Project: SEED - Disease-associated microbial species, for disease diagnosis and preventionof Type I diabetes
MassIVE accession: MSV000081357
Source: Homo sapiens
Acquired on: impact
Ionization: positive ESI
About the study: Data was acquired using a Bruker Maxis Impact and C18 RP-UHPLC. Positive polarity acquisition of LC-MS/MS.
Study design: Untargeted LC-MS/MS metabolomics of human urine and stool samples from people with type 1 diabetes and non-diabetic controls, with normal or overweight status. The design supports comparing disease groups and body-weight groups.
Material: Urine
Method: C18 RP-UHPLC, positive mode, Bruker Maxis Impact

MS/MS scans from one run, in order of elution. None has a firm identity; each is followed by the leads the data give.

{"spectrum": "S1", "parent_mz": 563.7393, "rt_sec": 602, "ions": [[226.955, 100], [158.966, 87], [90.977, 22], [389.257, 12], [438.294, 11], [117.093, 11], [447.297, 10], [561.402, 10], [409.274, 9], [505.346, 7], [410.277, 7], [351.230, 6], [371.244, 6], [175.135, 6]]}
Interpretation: Likely inorganic or metal-containing ion. A better scan would help confirm this. (p = 0.63)

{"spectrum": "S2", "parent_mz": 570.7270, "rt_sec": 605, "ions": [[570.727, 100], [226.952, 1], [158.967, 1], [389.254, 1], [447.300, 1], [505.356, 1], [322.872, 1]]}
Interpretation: Likely inorganic or metal-containing ion. A better scan would help confirm this. (p = 0.60)

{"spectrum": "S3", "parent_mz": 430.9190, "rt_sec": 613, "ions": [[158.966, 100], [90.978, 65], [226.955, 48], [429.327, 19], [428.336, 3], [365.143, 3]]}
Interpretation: Likely salt cluster ion: C6H6O12Na7+. (p = 0.84)
